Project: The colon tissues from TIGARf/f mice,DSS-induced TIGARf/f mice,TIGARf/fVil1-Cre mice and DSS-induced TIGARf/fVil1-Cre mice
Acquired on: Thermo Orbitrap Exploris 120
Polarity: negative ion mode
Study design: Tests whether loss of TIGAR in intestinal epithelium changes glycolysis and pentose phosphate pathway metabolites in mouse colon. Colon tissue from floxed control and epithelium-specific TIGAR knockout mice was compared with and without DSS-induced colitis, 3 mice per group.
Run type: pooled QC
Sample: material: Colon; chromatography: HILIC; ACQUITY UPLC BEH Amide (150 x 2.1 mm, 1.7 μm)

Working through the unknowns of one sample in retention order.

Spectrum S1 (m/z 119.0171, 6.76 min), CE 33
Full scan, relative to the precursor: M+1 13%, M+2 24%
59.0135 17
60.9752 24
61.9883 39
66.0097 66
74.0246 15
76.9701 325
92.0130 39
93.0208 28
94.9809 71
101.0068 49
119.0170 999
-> Reads as inorganic or metal-containing ion. This scan alone may not settle the call. Estimated probability 0.78.

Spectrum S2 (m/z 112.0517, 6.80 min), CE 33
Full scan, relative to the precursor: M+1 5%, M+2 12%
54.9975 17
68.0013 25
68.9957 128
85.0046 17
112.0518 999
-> Likely formula C4H7N3O ([M-H]-, ion C4H6N3O-).

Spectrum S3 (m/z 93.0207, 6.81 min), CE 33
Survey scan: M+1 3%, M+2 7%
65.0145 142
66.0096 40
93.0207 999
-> Likely formula C3H2N4 ([M-H]-, ion C3HN4-).

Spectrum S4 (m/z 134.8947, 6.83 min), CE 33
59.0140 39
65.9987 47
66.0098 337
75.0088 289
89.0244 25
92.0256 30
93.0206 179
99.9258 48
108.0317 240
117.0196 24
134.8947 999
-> Unassigned. The spectrum may be mixed.

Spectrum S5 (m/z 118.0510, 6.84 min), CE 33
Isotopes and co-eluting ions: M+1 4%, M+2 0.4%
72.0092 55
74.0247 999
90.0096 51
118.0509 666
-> Likely threonine, CC(O)C(N)C(=O)O (C4H9NO3, [M-H]-). Estimated probability 0.80.
Chance of each structure for C4H9NO3 [M-H]-: threonine, CC(O)C(N)C(=O)O (0.80) | 1-amino-1,3-dihydroxybutan-2-one, CC(O)C(=O)C(N)O (0.04) | none of these (0.16)
Peaks: 118.0509 C4H8NO3- precursor | 74.0247 C2H4NO2- glycinate | 72.0092 C2H2NO2- (loss of C2H6O)

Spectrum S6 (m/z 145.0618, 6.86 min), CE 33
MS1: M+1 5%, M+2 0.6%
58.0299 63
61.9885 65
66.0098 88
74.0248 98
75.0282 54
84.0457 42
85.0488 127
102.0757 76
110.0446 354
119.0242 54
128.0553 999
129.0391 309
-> Likely formula C5H10N2O3 ([M-H]-, ion C5H9N2O3-). Some main peaks are unassigned, so the spectrum may be mixed.

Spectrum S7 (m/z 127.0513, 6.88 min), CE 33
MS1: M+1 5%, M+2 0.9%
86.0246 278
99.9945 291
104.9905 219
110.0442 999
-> The ion is C5H7N2O2-. Some main peaks are unassigned, so the spectrum may be mixed.

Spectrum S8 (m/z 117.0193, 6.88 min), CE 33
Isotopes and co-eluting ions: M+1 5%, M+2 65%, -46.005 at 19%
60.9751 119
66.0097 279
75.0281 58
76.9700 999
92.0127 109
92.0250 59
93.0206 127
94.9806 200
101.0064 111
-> The ion is C4H5O4-. This ion alone may not settle the call. Some main peaks are unassigned, so the spectrum may be mixed.

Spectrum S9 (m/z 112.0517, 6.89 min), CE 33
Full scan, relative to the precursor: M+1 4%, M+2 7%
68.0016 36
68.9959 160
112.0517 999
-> Best ion formula, uncertain: C4H6N3O-. This scan alone may not settle the call.

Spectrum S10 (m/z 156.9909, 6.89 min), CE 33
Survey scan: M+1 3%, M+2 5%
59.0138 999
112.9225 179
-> Neutral losses: H3PO4 to 59.0138. By mass alone: 59.0138 C2H3O2-.

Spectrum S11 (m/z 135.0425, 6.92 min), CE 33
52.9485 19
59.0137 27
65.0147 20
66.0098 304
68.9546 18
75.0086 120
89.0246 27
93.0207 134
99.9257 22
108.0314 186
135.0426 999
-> Likely formula C4H4N6 ([M-H]-, ion C4H3N6-). Estimated probability 0.72. The spectrum may be mixed.

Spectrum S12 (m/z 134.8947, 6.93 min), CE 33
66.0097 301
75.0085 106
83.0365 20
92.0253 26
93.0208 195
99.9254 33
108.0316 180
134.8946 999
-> No confident match or formula. The spectrum may be mixed.

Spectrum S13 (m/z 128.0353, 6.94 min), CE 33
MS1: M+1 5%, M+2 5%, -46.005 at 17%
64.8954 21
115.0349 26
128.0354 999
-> The ion is C5H6NO3-. This scan alone may not settle the call.

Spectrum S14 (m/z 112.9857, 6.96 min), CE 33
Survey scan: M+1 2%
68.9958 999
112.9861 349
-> Tentatively Trifluoroacetic acid, O=C(O)C(F)(F)F (C2HF3O2, [M-H]-). Estimated probability 0.57.
Chance of each structure for C2HF3O2 [M-H]-: Trifluoroacetic acid, O=C(O)C(F)(F)F (0.57) | none of these (0.43)
Peaks: 112.9861 C2F3O2- precursor | 68.9958 CF3- (loss of CO2)

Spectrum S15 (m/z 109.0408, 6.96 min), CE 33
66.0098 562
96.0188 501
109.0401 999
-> Best ion formula, uncertain: C5H5N2O-. This ion alone may not settle the call. The spectrum may be mixed.

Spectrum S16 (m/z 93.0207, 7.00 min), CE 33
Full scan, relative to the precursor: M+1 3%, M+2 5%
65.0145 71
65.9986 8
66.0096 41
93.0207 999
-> Likely formula C3H2N4 ([M-H]-, ion C3HN4-).
